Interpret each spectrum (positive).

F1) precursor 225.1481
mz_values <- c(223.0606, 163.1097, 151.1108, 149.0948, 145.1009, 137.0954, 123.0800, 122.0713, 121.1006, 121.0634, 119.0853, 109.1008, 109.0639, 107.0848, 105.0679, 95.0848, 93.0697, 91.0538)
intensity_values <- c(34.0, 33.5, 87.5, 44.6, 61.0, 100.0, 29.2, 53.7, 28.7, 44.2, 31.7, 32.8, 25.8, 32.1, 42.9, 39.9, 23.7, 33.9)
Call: Likely formula C13H20O3 ([M+H]+, ion C13H21O3+). Estimated probability 0.73. Elutes at 206 s.
Annotated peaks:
  151.1108 = C10H15O+ (loss of C3H6O2)
  149.0948 = C10H13O+ (loss of C3H8O2)
  145.1009 = C11H13+ (loss of C2H8O3)
  137.0954 = C9H13O+ (loss of C4H8O2)
  123.0800 = C8H11O+
  122.0713 = C8H10O+•
  121.1006 = C9H13+
  121.0634 = C8H9O+
  119.0853 = C9H11+
  109.1008 = C8H13+
  109.0639 = C7H9O+
  107.0848 = C8H11+
  95.0848 = C7H11+
  93.0697 = C7H9+
  91.0538 = C7H7+

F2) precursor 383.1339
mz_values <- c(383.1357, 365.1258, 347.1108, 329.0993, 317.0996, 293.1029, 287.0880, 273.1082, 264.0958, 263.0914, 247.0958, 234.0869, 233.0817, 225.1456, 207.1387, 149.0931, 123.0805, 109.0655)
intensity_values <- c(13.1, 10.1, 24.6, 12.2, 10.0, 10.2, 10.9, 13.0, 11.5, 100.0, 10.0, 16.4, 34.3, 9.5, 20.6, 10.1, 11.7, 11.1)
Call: Likely formula C18H22O9 ([M+H]+, ion C18H23O9+). Estimated probability 0.79. Elutes at 215 s.
Annotated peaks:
  383.1357 = C18H23O9+ precursor
  347.1108 = C18H19O7+ (loss of 2 H2O)
  329.0993 = C18H17O6+ (loss of 3 H2O)
  317.0996 = C17H17O6+ (loss of CH6O3)
  263.0914 = C14H15O5+
  247.0958 = C14H15O4+
  123.0805 = C8H11O+
Possible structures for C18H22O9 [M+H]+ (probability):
  CC(C)c1cc(=O)c2c(O)cc(O)c(C3OC(CO)C(O)C(O)C3O)c2o1 (0.32)
  CC(C)c1cc(=O)c2c(O)c(C3OC(CO)C(O)C(O)C3O)c(O)cc2o1 (0.09)
  something else (0.59)

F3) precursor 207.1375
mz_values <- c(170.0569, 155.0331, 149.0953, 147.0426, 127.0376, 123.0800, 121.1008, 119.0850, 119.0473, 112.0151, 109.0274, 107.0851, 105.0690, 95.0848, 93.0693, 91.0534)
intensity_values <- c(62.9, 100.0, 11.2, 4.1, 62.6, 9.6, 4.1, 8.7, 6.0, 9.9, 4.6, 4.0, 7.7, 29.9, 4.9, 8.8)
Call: Ion formula probably C13H19O2+. Some main peaks are unassigned, so the spectrum may be mixed. Elutes at 205 s.

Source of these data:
Source given for the study: food metagenome
Mass spectrometer: maXis
Preparation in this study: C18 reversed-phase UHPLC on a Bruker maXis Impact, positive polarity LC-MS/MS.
Setting: food
Material: Raw Honey
Method: maXis Impact C18 RP-UHPLC positive mode
Title: GFOP CMI workshop test data
